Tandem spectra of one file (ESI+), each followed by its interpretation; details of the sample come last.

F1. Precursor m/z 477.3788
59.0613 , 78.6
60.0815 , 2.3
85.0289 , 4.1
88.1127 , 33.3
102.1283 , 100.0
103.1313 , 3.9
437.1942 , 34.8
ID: Tentative composition C26H53O7+. Another ion of the same compound would help confirm this. Much of the strong signal is not assigned to this ion. Retention time: 2.3 min.

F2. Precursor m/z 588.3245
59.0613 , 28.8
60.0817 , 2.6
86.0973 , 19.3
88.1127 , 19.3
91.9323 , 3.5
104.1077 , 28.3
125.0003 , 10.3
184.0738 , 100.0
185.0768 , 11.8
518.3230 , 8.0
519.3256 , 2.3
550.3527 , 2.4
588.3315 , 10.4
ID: By mass alone: 104.1077 C5H14NO+, 88.1127 C5H14N+, 86.0973 C5H12N+, 59.0613 C2H7N2+. Often a marker: 104.1077 (choline); isomers are possible. Retention time: 2.3 min.

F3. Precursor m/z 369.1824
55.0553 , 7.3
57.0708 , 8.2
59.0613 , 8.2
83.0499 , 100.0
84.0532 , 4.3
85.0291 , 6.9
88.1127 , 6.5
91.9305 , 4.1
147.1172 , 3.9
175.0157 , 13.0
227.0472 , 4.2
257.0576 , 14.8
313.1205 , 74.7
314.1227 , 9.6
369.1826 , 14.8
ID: Tentative composition C21H25N2O4+. A better scan would help confirm this. Confidence 0.71. Retention time: 2.4 min.
Annotated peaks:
  369.1826 precursor
  313.1205 C17H17N2O4+ (loss of C4H8)
  257.0576 C13H9N2O4+ (loss of C8H16)
  227.0472 C12H7N2O3+ (loss of C9H18O)
  88.1127 C5H14N+
  85.0291 C4H5O2+
  83.0499 C5H7O+
  59.0613 C2H7N2+
  57.0708 C4H9+
  55.0553 C4H7+

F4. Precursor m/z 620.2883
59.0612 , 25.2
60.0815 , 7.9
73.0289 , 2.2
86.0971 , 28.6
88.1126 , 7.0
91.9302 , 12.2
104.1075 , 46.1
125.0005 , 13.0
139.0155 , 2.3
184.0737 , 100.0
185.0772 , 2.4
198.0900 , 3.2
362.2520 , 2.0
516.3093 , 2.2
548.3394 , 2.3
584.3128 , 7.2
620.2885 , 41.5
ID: By mass alone: 104.1075 C5H14NO+, 88.1126 C5H14N+, 86.0971 C5H12N+, 60.0815 C3H10N+, 59.0612 C2H7N2+. Often a marker: 104.1075 (choline); isomers are possible. Retention time: 2.4 min.

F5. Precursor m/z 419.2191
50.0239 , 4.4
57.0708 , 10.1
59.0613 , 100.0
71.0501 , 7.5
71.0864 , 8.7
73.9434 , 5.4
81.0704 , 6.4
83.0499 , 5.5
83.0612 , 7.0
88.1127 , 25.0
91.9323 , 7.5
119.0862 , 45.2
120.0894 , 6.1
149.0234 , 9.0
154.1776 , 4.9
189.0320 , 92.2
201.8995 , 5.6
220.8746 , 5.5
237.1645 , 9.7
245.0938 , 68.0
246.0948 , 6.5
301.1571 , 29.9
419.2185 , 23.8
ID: By mass alone: 119.0862 C9H11+, 88.1127 C5H14N+, 83.0612 C4H7N2+, 81.0704 C6H9+, 71.0864 C5H11+, 71.0501 C4H7O+, 59.0613 C2H7N2+, 57.0708 C4H9+. Retention time: 2.4 min.

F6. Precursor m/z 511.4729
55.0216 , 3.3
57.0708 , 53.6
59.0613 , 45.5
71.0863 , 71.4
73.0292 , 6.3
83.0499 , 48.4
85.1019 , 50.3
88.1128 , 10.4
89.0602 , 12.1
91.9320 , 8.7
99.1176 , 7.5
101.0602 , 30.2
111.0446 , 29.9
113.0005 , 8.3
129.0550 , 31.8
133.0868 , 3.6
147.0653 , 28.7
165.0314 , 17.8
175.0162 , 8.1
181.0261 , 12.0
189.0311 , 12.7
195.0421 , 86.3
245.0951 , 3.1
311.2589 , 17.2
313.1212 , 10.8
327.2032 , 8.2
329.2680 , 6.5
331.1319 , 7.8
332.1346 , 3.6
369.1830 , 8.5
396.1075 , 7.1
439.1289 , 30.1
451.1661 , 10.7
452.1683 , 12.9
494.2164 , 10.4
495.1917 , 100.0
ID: Composition C32H63O4+; not identified further. Likely class: Fatty Acyls. Confidence 0.93. Retention time: 2.4 min.
Annotated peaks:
  329.2680 C19H37O4+ (loss of C13H26)
  311.2589 C19H35O3+
  147.0653 C6H11O4+
  129.0550 C6H9O3+
  111.0446 C6H7O2+
  101.0602 C5H9O2+
  99.1176 C7H15+
  85.1019 C6H13+
  83.0499 C5H7O+
  73.0292 C3H5O2+
  71.0863 C5H11+
  57.0708 C4H9+

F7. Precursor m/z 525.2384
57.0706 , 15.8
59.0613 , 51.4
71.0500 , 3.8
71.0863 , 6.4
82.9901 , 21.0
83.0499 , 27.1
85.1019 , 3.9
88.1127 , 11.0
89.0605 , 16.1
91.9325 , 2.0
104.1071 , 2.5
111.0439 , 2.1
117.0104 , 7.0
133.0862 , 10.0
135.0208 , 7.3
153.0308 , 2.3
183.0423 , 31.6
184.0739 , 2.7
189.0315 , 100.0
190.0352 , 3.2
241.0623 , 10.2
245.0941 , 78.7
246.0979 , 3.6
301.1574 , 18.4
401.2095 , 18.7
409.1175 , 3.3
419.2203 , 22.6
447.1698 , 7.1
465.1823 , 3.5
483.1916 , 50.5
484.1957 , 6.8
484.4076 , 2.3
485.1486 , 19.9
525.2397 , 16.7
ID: Precursor loses C3H6 to 483.1916. By mass alone: 89.0605 C4H9O2+, 88.1127 C5H14N+, 71.0863 C5H11+, 59.0613 C2H7N2+, 57.0706 C4H9+. Often a marker: 89.0605 (polyethylene glycol unit); isomers are possible. Retention time: 2.4 min.

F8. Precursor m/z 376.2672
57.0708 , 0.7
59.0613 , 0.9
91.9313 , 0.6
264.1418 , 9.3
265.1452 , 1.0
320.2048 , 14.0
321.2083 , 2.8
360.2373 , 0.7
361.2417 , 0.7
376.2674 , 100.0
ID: Composition C17H39NNaO6+; not identified further. Another ion of the same compound would help confirm this. Retention time: 2.4 min.

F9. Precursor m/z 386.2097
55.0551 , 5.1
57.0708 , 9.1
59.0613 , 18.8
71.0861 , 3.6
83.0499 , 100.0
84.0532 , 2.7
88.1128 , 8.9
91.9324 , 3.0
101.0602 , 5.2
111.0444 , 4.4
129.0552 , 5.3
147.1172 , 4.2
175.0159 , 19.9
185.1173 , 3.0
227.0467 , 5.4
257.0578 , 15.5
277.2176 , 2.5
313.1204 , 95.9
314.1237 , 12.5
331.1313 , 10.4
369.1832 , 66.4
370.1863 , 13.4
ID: Tentative composition C19H33NO5P+. Confidence 0.64. Retention time: 2.4 min.
Annotated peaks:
  369.1832 C19H30O5P+ (loss of NH3)
  313.1204 C15H22O5P+ (loss of C4H11N)
  257.0578 C11H14O5P+ (loss of C8H19N)
  227.0467 C10H12O4P+ (loss of C9H21NO)
  175.0159 C6H8O4P+
  147.1172 C11H15+
  111.0444 C6H7O2+
  101.0602 C5H9O2+
  83.0499 C5H7O+
  57.0708 C4H9+
  55.0551 C4H7+

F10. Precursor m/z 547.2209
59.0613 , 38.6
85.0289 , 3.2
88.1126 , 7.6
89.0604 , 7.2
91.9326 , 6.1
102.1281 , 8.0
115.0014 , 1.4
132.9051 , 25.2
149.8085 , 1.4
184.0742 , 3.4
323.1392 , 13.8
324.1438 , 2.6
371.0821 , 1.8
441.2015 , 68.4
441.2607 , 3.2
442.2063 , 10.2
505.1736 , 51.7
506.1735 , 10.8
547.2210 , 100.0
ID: Precursor loses C3H6 to 505.1736. By mass alone: 102.1281 C6H16N+, 89.0604 C4H9O2+, 88.1126 C5H14N+, 59.0613 C2H7N2+. Retention time: 2.4 min.

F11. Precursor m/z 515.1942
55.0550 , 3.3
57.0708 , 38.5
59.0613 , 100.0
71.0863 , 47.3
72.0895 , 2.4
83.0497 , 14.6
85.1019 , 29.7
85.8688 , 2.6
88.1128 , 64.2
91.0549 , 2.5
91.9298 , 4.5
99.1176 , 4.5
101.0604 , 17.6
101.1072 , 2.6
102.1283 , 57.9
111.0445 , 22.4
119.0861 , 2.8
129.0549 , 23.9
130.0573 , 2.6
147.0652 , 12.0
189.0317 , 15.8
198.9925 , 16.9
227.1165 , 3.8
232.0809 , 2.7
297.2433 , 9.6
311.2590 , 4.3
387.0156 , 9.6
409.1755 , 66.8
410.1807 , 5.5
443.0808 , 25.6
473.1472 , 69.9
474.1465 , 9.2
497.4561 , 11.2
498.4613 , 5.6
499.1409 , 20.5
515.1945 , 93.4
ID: Tentative composition C22H38NaO8P2+. Another ion of the same compound would help confirm this. Retention time: 2.4 min.

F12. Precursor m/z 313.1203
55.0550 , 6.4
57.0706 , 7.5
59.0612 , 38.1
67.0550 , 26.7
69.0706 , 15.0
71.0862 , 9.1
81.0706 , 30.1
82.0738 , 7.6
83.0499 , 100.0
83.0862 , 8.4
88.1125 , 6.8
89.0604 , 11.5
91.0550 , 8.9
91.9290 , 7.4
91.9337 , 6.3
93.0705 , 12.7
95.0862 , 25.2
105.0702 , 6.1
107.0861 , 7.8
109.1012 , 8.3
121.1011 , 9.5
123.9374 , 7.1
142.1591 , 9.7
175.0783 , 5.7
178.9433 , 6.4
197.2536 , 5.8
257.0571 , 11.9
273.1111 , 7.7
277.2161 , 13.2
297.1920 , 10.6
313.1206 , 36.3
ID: Tentative composition C14H21N2O4S+. The call may need more than this one scan. Confidence 0.65. Retention time: 2.4 min.
Candidates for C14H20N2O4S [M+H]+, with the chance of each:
  Methionyl-tyrosine, CSCCC(N)C(=O)NC(Cc1ccc(O)cc1)C(=O)O (0.40)
  something else (0.60)
Annotated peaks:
  313.1206 precursor
  175.0783 C8H15O2S+ (loss of C6H6N2O2)
  121.1011 C9H13+ (loss of C5H8N2O4S)
  109.1012 C8H13+
  107.0861 C8H11+
  105.0702 C8H9+
  95.0862 C7H11+
  93.0705 C7H9+
  91.0550 C7H7+
  88.1125 C5H14N+
  83.0862 C6H11+
  83.0499 C5H7O+
  81.0706 C6H9+
  71.0862 C5H11+
  69.0706 C5H9+
  67.0550 C5H7+
  59.0612 C2H7N2+
  57.0706 C4H9+
  55.0550 C4H7+

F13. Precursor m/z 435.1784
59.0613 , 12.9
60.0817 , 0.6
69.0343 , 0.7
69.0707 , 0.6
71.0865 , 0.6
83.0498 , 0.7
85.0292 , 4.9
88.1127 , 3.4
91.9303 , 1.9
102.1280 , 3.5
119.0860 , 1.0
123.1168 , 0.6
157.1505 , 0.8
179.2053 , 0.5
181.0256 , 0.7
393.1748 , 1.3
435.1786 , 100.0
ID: Tentative composition C24H28NaO6+. Another ion of the same compound would help confirm this. Retention time: 2.4 min.

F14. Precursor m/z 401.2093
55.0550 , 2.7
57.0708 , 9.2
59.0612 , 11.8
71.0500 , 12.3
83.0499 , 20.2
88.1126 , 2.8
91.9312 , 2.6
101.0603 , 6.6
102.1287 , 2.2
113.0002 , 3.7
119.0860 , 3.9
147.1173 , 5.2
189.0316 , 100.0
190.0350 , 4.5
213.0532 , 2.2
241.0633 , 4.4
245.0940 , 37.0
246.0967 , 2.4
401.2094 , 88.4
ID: Tentative composition C20H34O6P+. Confidence 0.61. Retention time: 2.4 min.
Annotated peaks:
  401.2094 precursor
  245.0940 C11H18O4P+ (loss of C9H16O2)
  241.0633 C11H14O4P+ (loss of C9H20O2)
  189.0316 C7H10O4P+
  147.1173 C11H15+
  101.0603 C5H9O2+
  83.0499 C5H7O+
  71.0500 C4H7O+
  57.0708 C4H9+

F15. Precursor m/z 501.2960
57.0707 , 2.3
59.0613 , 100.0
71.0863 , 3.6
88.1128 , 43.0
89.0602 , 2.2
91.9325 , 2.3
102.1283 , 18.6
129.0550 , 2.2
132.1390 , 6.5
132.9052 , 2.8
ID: By mass alone: 132.1390 C7H18NO+, 102.1283 C6H16N+, 88.1128 C5H14N+, 59.0613 C2H7N2+. Tentative formulas, best first: C28H41N2O6+ (score 0.20, explains 89%). Retention time: 2.4 min.

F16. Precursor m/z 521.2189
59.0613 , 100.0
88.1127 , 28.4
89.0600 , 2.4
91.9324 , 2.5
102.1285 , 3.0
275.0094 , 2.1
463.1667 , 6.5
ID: By mass alone: 88.1127 C5H14N+, 59.0613 C2H7N2+. Tentative formulas, best first: C18H37N2O15+ (score 0.17, explains 84%). Retention time: 2.4 min.

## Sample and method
Source: Homo sapiens
Mass spectrometer: Q-Exactive
Preparation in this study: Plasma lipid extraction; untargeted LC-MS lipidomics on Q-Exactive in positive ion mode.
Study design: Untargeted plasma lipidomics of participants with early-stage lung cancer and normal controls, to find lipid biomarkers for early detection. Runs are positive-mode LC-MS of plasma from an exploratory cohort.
Material: plasma
Clinical group: early-stage lung cancer
Method: positive mode LC-MS, Q-Exactive
Study: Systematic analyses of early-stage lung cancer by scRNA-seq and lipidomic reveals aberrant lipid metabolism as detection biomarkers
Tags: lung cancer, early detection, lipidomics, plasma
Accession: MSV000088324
